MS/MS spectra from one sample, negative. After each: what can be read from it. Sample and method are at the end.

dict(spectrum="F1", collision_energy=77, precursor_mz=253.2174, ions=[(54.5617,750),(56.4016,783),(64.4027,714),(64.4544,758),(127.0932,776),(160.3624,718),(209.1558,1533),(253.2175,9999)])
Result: The ion is C16H29O2-. This scan alone may not settle the call. Retention 269 s.

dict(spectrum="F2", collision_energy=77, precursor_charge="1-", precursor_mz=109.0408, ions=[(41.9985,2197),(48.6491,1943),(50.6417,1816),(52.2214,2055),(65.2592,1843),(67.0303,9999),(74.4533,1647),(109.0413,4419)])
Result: Ion C5H5N2O-, likely [M-H]- of C5H6N2O; structure open. Retention 269 s.
Peak assignments: 109.0413: precursor; 67.0303: C3H3N2- loss of C2H2O; 41.9985: CNO- loss of C4H5N
Candidates for C5H6N2O [M-H]-, with the chance of each: 1-Acetylimidazole, CC(=O)n1ccnc1 0.16; 1-(1H-imidazol-5-yl)ethanone, CC(=O)c1cnc[nH]1 0.12; 1-(1H-imidazol-2-yl)ethanone, CC(=O)c1ncc[nH]1 0.07; 1-(1H-pyrazol-5-yl)ethanone, CC(=O)c1ccn[nH]1 0.04; other 0.61

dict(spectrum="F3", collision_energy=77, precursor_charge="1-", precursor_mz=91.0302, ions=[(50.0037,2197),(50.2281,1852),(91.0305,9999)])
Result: Ion C5H3N2-, likely [M-H]- of C5H4N2; structure open. This scan alone may not settle the call. Retention 269 s.
Peak assignments: 91.0305: precursor; 50.0037: C3N- loss of C2H3N
Candidates for C5H4N2 [M-H]-, with the chance of each: Pyrrole-2-carbonitrile, N#Cc1ccc[nH]1 0.33; 1H-pyrrole-3-carbonitrile, N#Cc1cc[nH]c1 0.06; other 0.61

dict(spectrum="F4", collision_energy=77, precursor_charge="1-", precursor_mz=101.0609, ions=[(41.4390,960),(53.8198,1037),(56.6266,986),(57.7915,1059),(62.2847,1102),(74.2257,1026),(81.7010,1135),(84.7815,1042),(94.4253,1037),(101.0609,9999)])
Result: The ion is C5H9O2-. This scan alone may not settle the call. Retention 269 s.

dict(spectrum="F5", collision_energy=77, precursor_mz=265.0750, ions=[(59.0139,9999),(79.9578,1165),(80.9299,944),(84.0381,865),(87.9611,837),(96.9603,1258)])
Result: Ion C10H17O6S-, likely [M-H]- of C10H18O6S; structure open. This scan alone may not settle the call. Retention 270 s.
Peak assignments: 96.9603: HO4S-; 59.0139: C2H3O2-

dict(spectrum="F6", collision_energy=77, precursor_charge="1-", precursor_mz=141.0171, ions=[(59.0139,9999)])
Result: Tentative composition C4H6NaO4-. This ion alone may not settle the call. Retention 270 s.
Peak assignments: 59.0139: C2H3O2- loss of C2H3NaO2

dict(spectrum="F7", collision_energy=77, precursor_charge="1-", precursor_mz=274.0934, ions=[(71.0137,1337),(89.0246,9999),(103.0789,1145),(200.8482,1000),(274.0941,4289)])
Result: Ion C11H16NO7-, likely [M-H]- of C11H17NO7; structure open. Retention 270 s.
Peak assignments: 274.0941: precursor; 89.0246: C3H5O3-; 71.0137: C3H3O2-
Candidates for C11H17NO7 [M-H]-, with the chance of each: CC(O)=NC1C2OCC(O2)C(O)C1OC(C)C(=O)O 0.37; CC(=O)NC1C2COC(O2)C(O)C1OC(C)C(=O)O 0.11; CC1(C)OC2OC(C3NC(=O)C(O)C3O)C(O)C2O1 0.07; other 0.45

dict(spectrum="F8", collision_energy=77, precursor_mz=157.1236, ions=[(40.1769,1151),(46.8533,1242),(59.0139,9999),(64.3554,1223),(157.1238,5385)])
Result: Ion C9H17O2-, likely [M-H]- of C9H18O2; structure open. This scan alone may not settle the call. The spectrum may be mixed. Retention 270 s.
Peak assignments: 157.1238: precursor; 59.0139: C2H3O2- loss of C7H14
Candidates for C9H18O2 [M-H]-, with the chance of each: Heptyl acetate, CCCCCCCOC(C)=O 0.26; other 0.74

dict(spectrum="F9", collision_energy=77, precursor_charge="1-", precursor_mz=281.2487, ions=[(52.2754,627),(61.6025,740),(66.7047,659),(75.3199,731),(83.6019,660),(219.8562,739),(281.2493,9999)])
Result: The ion is C18H33O2-. This scan alone may not settle the call. Retention 271 s.

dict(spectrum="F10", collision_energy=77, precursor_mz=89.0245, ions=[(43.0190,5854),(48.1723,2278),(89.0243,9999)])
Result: The ion is C3H5O3-. This scan alone may not settle the call. Retention 271 s.
Peak assignments: 89.0243: precursor; 43.0190: C2H3O- loss of CH2O2

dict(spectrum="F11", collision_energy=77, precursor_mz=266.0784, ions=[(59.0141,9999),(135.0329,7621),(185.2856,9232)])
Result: Tentative composition C11H12N3O5-. This scan alone may not settle the call. Retention 271 s.
Peak assignments: 135.0329: C7H5NO2-•; 59.0141: C2H3O2-

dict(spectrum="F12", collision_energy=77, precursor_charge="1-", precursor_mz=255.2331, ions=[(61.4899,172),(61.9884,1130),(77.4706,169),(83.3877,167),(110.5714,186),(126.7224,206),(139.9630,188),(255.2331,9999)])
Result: The ion is C16H31O2-. This scan alone may not settle the call. Retention 271 s.

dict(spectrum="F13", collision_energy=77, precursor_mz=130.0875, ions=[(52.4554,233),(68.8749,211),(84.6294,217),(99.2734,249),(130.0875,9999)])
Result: The ion is C6H12NO2-. This scan alone may not settle the call. Retention 271 s.

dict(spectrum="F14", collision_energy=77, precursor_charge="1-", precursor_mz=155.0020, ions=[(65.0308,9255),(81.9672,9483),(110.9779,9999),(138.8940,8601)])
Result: Tentative composition C3H7O5S-. This scan alone may not settle the call. Some main peaks are unassigned, so the spectrum may be mixed. Retention 273 s.

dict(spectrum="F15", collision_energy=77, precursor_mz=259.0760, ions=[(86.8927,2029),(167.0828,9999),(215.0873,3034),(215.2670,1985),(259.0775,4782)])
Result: [M-H]- of C10H16N2O4S; a weak lead is PyroGlu-Met, CSCCC(NC(=O)C1CCC(=O)N1)C(=O)O or something close to it. Retention 273 s.
Peak assignments: 259.0775: precursor; 167.0828: C8H11N2O2- loss of C2H4O2S
Candidates for C10H16N2O4S [M-H]-, with the chance of each: PyroGlu-Met, CSCCC(NC(=O)C1CCC(=O)N1)C(=O)O 0.51; CSCC12CCC(CN(C(=O)O)C1)N2C(=O)O 0.04; other 0.45

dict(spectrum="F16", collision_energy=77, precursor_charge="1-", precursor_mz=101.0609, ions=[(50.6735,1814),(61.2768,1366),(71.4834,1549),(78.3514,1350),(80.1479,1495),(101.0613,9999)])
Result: The ion is C5H9O2-. This scan alone may not settle the call. Retention 273 s.

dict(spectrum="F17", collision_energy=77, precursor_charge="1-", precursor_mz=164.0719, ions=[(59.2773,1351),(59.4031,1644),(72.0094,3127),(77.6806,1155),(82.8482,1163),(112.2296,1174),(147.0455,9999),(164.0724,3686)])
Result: Best structure, with high confidence: Phenylalanine, NC(Cc1ccccc1)C(=O)O (C9H11NO2, [M-H]-). Retention 274 s.
Peak assignments: 164.0724: precursor; 147.0455: C9H7O2- loss of NH3; 72.0094: C2H2NO2- loss of C7H8
Candidates for C9H11NO2 [M-H]-, with the chance of each: Phenylalanine, NC(Cc1ccccc1)C(=O)O 0.97; other 0.03

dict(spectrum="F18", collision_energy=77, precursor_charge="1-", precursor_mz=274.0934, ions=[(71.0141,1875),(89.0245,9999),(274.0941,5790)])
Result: Ion C11H16NO7-, likely [M-H]- of C11H17NO7; structure open. Retention 274 s.
Peak assignments: 274.0941: precursor; 89.0245: C3H5O3-; 71.0141: C3H3O2-
Candidates for C11H17NO7 [M-H]-, with the chance of each: CC(O)=NC1C2OCC(O2)C(O)C1OC(C)C(=O)O 0.49; CC(=O)NC1C2COC(O2)C(O)C1OC(C)C(=O)O 0.04; other 0.47

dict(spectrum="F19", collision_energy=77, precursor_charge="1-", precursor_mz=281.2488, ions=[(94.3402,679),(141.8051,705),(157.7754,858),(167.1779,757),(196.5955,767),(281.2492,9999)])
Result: Tentative composition C18H33O2-. This scan alone may not settle the call. Retention 275 s.

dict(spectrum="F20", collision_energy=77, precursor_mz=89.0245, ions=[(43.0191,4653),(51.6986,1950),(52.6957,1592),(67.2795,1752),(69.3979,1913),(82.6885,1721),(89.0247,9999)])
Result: The ion is C3H5O3-. This scan alone may not settle the call. Retention 275 s.

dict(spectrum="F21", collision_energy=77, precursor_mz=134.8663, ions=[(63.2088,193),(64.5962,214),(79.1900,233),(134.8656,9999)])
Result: Likely inorganic or metal-containing ion. This scan alone may not settle the call. The spectrum may be mixed. Retention 275 s.

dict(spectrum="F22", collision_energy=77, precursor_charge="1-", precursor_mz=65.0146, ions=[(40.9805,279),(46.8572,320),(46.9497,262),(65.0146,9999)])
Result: The ion is C3HN2-. This ion alone may not settle the call. Retention 276 s.

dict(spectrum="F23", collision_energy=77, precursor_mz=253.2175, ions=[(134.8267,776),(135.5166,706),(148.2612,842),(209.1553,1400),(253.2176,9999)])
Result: The ion is C16H29O2-. This scan alone may not settle the call. Retention 276 s.

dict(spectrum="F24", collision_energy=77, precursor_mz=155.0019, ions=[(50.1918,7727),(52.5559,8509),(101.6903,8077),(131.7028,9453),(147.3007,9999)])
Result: Tentative composition C3H7O5S-. This scan alone may not settle the call. Some main peaks are unassigned, so the spectrum may be mixed. Retention 276 s.

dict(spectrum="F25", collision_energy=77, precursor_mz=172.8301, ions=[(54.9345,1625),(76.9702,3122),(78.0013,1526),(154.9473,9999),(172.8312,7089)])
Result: Likely inorganic or metal-containing ion. The spectrum may be mixed. Retention 277 s.

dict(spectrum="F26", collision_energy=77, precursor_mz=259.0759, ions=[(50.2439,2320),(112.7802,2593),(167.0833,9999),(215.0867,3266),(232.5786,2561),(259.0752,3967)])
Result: Ion C10H15N2O4S-, likely [M-H]- of C10H16N2O4S; structure open. Retention 277 s.
Peak assignments: 259.0752: precursor; 215.0867: C9H15N2O2S- loss of CO2; 167.0833: C8H11N2O2- loss of C2H4O2S
Candidates for C10H16N2O4S [M-H]-, with the chance of each: PyroGlu-Met, CSCCC(NC(=O)C1CCC(=O)N1)C(=O)O 0.08; O=C(O)CSCC(=O)NC1CCCCNC1=O 0.04; other 0.88

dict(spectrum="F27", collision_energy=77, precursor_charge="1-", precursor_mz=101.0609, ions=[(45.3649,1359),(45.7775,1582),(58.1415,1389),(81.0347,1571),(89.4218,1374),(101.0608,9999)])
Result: The ion is C5H9O2-. This scan alone may not settle the call. Retention 277 s.

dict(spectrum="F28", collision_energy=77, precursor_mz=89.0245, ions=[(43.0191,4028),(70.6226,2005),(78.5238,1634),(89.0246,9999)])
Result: The ion is C3H5O3-. This scan alone may not settle the call. Retention 278 s.
Peak assignments: 89.0246: precursor; 43.0191: C2H3O- loss of CH2O2

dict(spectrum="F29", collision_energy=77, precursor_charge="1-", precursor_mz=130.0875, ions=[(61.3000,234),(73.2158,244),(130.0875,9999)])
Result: The ion is C6H12NO2-. This scan alone may not settle the call. Retention 279 s.

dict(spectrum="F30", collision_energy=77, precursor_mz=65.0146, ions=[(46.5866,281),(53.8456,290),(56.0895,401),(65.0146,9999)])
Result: The ion is C3HN2-. This scan alone may not settle the call. Retention 280 s.

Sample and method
Species: Escherichia coli
Acquired on: Thermo Orbitrap Exploris 240
Sample: strain: clinical isolate; dose: 4x MIC; time: 2 h; material: bacterial cell pellet
Data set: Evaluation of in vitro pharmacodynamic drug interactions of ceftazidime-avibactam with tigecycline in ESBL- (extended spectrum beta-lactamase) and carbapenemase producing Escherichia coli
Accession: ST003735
